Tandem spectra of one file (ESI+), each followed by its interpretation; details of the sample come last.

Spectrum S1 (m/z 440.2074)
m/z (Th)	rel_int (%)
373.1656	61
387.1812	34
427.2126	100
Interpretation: Tentative composition C26H26N5O2+. Much of the strong signal is not assigned to this ion.

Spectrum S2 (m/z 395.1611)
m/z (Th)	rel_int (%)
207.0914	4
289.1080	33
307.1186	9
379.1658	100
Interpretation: Tentative composition C23H19N6O+.

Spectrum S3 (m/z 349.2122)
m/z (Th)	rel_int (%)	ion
172.0760	4	C11H10NO+ (C8H19NO3 lost)
216.0657	17
220.0970	7	C12H14NO3+ (C7H15NO lost)
233.0922	6	C12H13N2O3+ (C7H16O lost)
251.1027	31	C12H15N2O4+ (C7H14 lost)
252.1102	4
258.1127	5
293.1495	100	C15H21N2O4+ (C4H8 lost)
294.1531	17
Interpretation: Likely Carpindolol, CC(C)OC(=O)c1cc2c(OCC(O)CNC(C)(C)C)cccc2[nH]1 (C19H28N2O4, [M+H]+). Class: Indoles and derivatives. (p = 0.80).
Structure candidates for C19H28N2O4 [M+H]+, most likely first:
Carpindolol, CC(C)OC(=O)c1cc2c(OCC(O)CNC(C)(C)C)cccc2[nH]1, p=0.80
other, p=0.20

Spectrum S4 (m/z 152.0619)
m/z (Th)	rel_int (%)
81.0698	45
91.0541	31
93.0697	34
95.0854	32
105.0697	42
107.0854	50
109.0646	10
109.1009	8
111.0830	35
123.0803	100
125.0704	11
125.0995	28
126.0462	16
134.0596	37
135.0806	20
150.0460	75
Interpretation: Not annotated.

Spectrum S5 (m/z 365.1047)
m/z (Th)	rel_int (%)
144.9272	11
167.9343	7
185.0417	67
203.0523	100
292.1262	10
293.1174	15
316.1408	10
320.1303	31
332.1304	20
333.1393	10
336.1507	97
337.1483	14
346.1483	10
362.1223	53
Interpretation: Tentative composition C12H22NaO11+. Much of the strong signal is not assigned to this ion.

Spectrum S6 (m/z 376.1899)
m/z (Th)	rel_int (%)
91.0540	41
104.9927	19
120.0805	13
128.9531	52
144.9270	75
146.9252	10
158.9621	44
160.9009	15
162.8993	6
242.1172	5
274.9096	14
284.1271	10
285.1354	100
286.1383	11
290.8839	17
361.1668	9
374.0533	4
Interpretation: Ion C24H26NO3+, likely [M+H]+ of C24H25NO3; structure open. Much of the strong signal is not assigned to this ion.

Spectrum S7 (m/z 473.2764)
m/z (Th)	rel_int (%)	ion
144.9269	13
158.9634	34
160.9007	7
200.8621	17
309.1811	16	C17H21N6+ (C9H12N2O lost)
321.1817	8	C18H21N6+ (C8H12N2O lost)
335.1968	15	C19H23N6+ (C7H10N2O lost)
387.1412	9
390.2390	100	C22H28N7+ (C4H5NO lost)
391.2422	20
434.1362	5
Interpretation: Ion C26H33N8O+, likely [M+H]+ of C26H32N8O; structure open. (p = 0.70).
Structure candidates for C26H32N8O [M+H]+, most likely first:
Cc1cc(CN2CCN(c3c(C)cnc4nc(-c5ccc(N6CCNCC6)cc5)[nH]c34)CC2)no1, p=0.16
other, p=0.84

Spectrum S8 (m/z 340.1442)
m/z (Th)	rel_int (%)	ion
209.1070	8	C14H13N2+ (C8H5NO lost)
237.1019	100	C15H13N2O+ (C7H5N lost)
238.1004	15
297.1380	21	C21H17N2+ (HNCO lost)
298.1415	4
Interpretation: Ion C22H18N3O+, likely [M+H]+ of C22H17N3O; structure open. (p = 0.74).
Structure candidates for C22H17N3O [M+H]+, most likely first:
3-[(E)-benzylideneamino]-2-(4-methylphenyl)quinazolin-4-one, Cc1ccc(-c2nc3ccccc3c(=O)n2N=Cc2ccccc2)cc1, p=0.14
3-[(E)-benzylideneamino]-8-methyl-2-phenylquinazolin-4-one, Cc1cccc2c(=O)n(N=Cc3ccccc3)c(-c3ccccc3)nc12, p=0.03
other, p=0.83

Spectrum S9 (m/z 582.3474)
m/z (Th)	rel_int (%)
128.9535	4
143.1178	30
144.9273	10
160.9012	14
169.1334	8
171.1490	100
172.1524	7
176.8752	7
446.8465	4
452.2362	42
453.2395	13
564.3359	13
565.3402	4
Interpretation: Losses from the precursor: H2O to 564.3359. Small ions: 171.1490 C9H19N2O+, 169.1334 C9H17N2O+, 143.1178 C7H15N2O+. Formula candidates: C40H44N3O+, score 0.28.

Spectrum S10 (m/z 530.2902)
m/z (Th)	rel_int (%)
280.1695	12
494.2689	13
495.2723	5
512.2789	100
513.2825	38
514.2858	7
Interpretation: Losses from the precursor: H2O to 512.2789, 2 H2O to 494.2689.

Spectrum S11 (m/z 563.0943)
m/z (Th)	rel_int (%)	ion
293.0415	100	C15H10NaO5+
294.0526	16	C17H10O5+•
Interpretation: Tentative composition C30H20NaO10+. (p = 0.89).

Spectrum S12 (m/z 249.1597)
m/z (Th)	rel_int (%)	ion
149.0710	7	C8H9N2O+ (C6H12O lost)
175.0867	6	C10H11N2O+ (C4H10O lost)
193.0971	100	C10H13N2O2+ (C4H8 lost)
194.1007	10
231.1492	19	C14H19N2O+ (H2O lost)
Interpretation: Likely Bunitrolol, CC(C)(C)NCC(O)COc1ccccc1C#N (C14H20N2O2, [M+H]+). (p = 0.71).
Structure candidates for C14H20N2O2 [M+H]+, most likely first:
Bunitrolol, CC(C)(C)NCC(O)COc1ccccc1C#N, p=0.71
other, p=0.29

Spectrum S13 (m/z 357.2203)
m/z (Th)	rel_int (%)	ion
144.0806	12	C10H10N+
224.0736	8
339.2093	100	C18H31N2O2S+ (H2O lost)
340.2123	20
Interpretation: Tentative composition C18H33N2O3S+. (p = 0.72).
Structure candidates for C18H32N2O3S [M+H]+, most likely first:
CCCCCN(CC)CCCC(O)c1ccc(NS(C)(=O)=O)cc1, p=0.27
CCCCCCCNCCCC(O)c1ccc(NS(C)(=O)=O)cc1, p=0.04
other, p=0.69

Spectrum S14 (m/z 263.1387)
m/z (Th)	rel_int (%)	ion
159.0438	4	C10H7O2+ (C4H12N2O lost)
200.0703	7	C12H10NO2+ (C2H9NO lost)
202.0860	4	C12H12NO2+ (C2H7NO lost)
207.0801	5
218.0809	100	C12H12NO3+ (C2H7N lost)
219.0841	13
221.0594	8
235.0750	43
236.0738	8
Interpretation: Tentative composition C14H19N2O3+. (p = 0.81).

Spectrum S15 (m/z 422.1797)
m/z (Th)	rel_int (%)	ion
96.0804	5	C6H10N+
109.0869	12
110.0945	36
112.1117	100	C7H14N+
113.1151	7
128.1066	40	C7H14NO+
128.9531	6
144.9258	15
160.9009	11
375.1419	20	C19H18F3N4O+ (CH5NO lost)
376.1451	4
394.1840	9	C19H23F3N5O+ (CO lost)
404.1684	22	C20H21F3N5O+ (H2O lost)
405.1735	7
407.1558	10
Interpretation: Ion C20H23F3N5O2+, likely [M+H]+ of C20H22F3N5O2; structure open. (p = 0.88).
Structure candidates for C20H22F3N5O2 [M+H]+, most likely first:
C[N+]1([O-])CCC(CNc2ccc3ncc(-c4cccc(OC(F)(F)F)c4)n3n2)CC1 (in silico), p=0.12
other, p=0.88

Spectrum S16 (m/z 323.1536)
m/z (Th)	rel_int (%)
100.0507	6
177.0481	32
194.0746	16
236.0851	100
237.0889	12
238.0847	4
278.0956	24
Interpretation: Losses from the precursor: C2H7N to 278.0956. Formula candidates: C15H23N4O2S+, score 0.63. If right, neutral C15H22N4O2S, [M+H]+. If C15H23N4O2S+: peaks explained: 278.0956 C13H16N3O2S+, 236.0851 C11H14N3OS+, 194.0746 C9H12N3S+, 177.0481 C9H9N2S+, 100.0507 C3H6N3O+.
